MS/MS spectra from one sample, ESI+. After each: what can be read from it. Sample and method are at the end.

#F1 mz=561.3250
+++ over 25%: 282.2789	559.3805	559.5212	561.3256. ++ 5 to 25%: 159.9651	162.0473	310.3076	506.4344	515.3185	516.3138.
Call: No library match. Formula: undetermined. Mass differences fit CH2O2 to 515.3185. tR 11.3 min.

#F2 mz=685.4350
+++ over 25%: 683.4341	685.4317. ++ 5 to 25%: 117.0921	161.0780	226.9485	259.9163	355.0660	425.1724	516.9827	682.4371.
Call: Ion formula C42H63NaO4P+; adduct and structure open. This ion alone may not settle the call. tR 13.0 min.

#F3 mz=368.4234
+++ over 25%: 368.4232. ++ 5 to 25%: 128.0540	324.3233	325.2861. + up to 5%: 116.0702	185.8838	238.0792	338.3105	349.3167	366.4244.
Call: Ion formula C25H54N+; adduct and structure open. A better scan would help confirm this. tR 10.4 min.

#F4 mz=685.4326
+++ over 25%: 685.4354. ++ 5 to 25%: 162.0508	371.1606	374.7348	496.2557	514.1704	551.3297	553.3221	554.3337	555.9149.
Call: Ion formula C42H63NaO4P+; adduct and structure open. This ion alone may not settle the call. tR 8.1 min.

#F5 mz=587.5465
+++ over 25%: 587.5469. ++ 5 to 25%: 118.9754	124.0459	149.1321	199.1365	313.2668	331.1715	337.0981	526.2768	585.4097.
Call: Tentative composition C36H72N2NaO2+. This ion alone may not settle the call. Some main peaks are unassigned, so the spectrum may be mixed. tR 10.4 min.

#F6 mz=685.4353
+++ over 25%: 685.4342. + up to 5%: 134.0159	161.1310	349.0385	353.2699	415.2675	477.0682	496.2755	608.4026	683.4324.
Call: Tentative composition C42H63NaO4P+. This ion alone may not settle the call. tR 8.4 min.

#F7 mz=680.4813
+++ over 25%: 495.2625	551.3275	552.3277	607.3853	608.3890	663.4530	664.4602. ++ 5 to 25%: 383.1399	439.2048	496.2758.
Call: Tentative composition C42H67NO4P+. Class: Organic phosphoric acids and derivatives. (p = 0.58). tR 8.5 min.
Fragment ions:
- 663.4530 = C42H64O4P+ (NH3 lost)
- 608.3890 = C37H55NO4P+ (C5H12 lost)
- 607.3853 = C38H56O4P+ (C4H11N lost)
- 551.3275 = C34H48O4P+
- 495.2625 = C30H40O4P+
- 439.2048 = C26H32O4P+
- 383.1399 = C22H24O4P+

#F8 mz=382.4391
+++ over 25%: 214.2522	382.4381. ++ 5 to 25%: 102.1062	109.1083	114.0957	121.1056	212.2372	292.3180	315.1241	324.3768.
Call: [M]+ of C26H56N; a weak lead is Didodecyl-dimethylammonium, CCCCCCCCCCCC[N+](C)(C)CCCCCCCCCCCC or something close to it. tR 9.3 min.

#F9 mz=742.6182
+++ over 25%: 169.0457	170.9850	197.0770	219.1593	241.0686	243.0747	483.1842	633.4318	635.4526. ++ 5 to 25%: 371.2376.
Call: Tentative composition C43H84NO8+. Some main peaks are unassigned, so the spectrum may be mixed. tR 13.0 min.

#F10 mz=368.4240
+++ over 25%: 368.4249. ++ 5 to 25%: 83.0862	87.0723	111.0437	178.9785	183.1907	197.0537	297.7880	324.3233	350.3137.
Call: Tentative composition C25H54N+. A better scan would help confirm this. tR 9.8 min.

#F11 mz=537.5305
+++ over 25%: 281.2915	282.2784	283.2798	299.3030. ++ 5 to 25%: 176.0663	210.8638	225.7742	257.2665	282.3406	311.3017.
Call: Tentative composition C34H69N2O2+. A better scan would help confirm this. tR 11.0 min.

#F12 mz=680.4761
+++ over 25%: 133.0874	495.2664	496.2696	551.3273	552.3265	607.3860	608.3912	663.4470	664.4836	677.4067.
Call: Tentative composition C42H67NO4P+. A better scan would help confirm this. tR 10.0 min.

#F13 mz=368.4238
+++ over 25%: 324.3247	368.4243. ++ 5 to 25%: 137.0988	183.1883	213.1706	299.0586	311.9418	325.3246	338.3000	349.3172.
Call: Tentative composition C25H54N+. A better scan would help confirm this. tR 9.3 min.

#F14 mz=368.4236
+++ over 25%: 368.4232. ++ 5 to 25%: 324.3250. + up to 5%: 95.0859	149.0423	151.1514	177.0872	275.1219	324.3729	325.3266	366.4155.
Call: Tentative composition C25H54N+. A better scan would help confirm this. tR 12.5 min.

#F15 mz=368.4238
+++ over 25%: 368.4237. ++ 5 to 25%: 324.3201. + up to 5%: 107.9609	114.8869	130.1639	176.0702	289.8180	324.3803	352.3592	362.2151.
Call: Tentative composition C25H54N+. A better scan would help confirm this. tR 11.4 min.

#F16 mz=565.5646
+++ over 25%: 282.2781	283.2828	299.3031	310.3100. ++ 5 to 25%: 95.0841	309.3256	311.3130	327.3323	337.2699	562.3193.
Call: Tentative composition C36H73N2O2+. (p = 0.58). tR 10.5 min.
Structure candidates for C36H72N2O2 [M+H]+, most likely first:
- N-[2-(hexadecanoylamino)ethyl]octadecanamide, CCCCCCCCCCCCCCCCCC(=O)NCCNC(=O)CCCCCCCCCCCCCCC (0.29)
- N-[4-(hexadecanoylamino)butyl]hexadecanamide, CCCCCCCCCCCCCCCC(=O)NCCCCNC(=O)CCCCCCCCCCCCCCC (0.07)
- other (0.64)
Fragment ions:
- 310.3100 = C20H40NO+
- 309.3256 = C20H41N2+
- 299.3031 = C18H39N2O+
- 282.2781 = C18H36NO+
- 95.0841 = C7H11+

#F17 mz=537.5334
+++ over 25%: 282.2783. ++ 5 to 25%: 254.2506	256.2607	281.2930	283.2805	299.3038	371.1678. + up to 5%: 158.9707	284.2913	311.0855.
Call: Ion C34H69N2O2+, likely [M+H]+ of C34H68N2O2; structure open. A better scan would help confirm this. (p = 0.77). tR 10.6 min.
Structure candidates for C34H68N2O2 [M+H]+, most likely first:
- N-[2-(hexadecanoylamino)ethyl]hexadecanamide, CCCCCCCCCCCCCCCC(=O)NCCNC(=O)CCCCCCCCCCCCCCC (0.21)
- 2-hexyl-N-[2-(2-hexyldecanoylamino)ethyl]decanamide, CCCCCCCCC(CCCCCC)C(=O)NCCNC(=O)C(CCCCCC)CCCCCCCC (0.03)
- other (0.76)
Fragment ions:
- 299.3038 = C18H39N2O+
- 282.2783 = C18H36NO+
- 281.2930 = C18H37N2+
- 256.2607 = C16H34NO+

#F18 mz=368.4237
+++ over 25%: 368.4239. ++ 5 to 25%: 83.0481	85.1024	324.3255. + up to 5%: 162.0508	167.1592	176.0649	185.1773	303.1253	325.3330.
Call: Tentative composition C25H54N+. A better scan would help confirm this. tR 11.9 min.

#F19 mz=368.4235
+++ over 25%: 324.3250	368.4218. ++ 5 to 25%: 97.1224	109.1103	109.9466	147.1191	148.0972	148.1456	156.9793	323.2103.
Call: Tentative composition C25H54N+. A better scan would help confirm this. Some main peaks are unassigned, so the spectrum may be mixed. tR 8.3 min.

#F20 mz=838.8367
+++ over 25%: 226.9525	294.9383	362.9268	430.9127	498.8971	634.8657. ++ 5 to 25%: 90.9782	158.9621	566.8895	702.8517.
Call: Reads as salt cluster ion (C12H12O24Na13+). A better scan would help confirm this. (p = 0.70). tR 13.2 min.

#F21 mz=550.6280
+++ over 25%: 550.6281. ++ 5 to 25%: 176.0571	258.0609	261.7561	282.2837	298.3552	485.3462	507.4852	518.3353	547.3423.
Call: Tentative composition C38H80N+. tR 11.0 min.

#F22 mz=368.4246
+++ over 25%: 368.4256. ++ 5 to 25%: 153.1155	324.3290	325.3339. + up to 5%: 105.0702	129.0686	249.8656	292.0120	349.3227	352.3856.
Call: Tentative composition C25H54N+. A better scan would help confirm this. tR 10.9 min.

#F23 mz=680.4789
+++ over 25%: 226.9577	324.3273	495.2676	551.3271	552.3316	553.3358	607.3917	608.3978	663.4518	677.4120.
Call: Tentative composition C42H67NO4P+. tR 13.1 min.

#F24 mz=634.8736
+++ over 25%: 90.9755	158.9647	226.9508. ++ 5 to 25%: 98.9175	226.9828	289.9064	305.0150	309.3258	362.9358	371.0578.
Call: Likely inorganic or metal-containing ion. A better scan would help confirm this. (p = 0.78). tR 13.2 min.

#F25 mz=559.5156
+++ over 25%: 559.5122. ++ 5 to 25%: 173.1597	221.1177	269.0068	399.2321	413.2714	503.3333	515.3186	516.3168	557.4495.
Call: Tentative composition C34H68N2NaO2+. This ion alone may not settle the call. tR 10.5 min.

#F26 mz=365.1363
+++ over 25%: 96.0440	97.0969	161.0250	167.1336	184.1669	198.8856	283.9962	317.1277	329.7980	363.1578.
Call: Tentative composition C20H22NaO5+. A better scan would help confirm this. Some main peaks are unassigned, so the spectrum may be mixed. tR 11.9 min.

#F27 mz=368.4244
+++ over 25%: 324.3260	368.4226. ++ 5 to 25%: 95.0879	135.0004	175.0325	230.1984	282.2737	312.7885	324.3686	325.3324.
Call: Tentative composition C25H54N+. A better scan would help confirm this. tR 8.8 min.

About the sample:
Species named by the depositors: Homo sapiens
MS platform: maXis
Preparation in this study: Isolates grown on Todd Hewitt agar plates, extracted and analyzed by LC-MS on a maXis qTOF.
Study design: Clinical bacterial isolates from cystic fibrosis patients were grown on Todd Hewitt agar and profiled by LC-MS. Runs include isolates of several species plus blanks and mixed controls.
Dataset: CF Strains Todd Hewitt Agar
MassIVE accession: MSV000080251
